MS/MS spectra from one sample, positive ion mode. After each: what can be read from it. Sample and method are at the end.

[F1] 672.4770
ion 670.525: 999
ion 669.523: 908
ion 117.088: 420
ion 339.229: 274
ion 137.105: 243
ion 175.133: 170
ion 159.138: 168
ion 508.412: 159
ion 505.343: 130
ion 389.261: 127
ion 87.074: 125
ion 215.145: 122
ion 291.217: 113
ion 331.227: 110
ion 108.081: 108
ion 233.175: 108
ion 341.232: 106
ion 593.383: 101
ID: Low-mass fragments fit 108.081 C7H10N+. Retention time: 381 s.

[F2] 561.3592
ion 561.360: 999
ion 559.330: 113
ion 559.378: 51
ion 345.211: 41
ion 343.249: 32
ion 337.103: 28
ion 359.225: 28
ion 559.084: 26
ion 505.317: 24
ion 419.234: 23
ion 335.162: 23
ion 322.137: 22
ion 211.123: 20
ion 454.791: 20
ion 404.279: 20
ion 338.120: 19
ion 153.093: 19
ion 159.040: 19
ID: Tentative composition C26H55N2NaO7P+. This ion alone may not settle the call. Retention time: 267 s.

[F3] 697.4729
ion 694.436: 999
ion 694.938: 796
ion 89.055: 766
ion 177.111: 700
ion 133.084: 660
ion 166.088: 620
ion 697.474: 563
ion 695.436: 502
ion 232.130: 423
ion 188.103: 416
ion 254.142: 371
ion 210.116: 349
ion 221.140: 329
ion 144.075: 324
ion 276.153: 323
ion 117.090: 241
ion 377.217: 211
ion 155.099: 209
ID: Low-mass fragments fit 144.075 C5H10N3O2+. Retention time: 349 s.

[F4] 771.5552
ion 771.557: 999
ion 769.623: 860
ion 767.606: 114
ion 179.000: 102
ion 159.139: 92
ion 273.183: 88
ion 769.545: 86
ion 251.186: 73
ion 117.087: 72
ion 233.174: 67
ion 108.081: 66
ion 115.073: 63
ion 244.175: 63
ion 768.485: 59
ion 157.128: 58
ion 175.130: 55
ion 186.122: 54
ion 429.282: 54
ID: Low-mass fragments fit 159.139 C9H19O2+, 108.081 C7H10N+. Retention time: 399 s.

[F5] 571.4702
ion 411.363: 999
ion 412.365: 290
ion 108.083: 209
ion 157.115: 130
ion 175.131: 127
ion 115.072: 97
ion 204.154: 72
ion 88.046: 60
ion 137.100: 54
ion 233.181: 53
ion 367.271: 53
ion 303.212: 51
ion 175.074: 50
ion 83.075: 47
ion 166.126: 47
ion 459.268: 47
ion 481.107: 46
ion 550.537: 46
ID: Tentative composition C37H63O4+. Estimated probability 0.63. Retention time: 405 s.

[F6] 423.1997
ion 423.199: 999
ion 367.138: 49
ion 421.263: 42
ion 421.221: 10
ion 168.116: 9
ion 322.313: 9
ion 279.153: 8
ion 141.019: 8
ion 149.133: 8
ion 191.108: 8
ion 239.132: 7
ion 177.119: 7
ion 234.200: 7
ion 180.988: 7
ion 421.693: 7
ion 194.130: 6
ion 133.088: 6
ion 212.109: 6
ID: Precursor loses C4H8 to 367.138. Low-mass fragments fit 149.133 C11H17+. Retention time: 280 s.

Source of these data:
Species: Homo sapiens
Mass spectrometer: maXis
Material: skin
Clinical group: healthy
Dataset: DrugMetabolism
Accession: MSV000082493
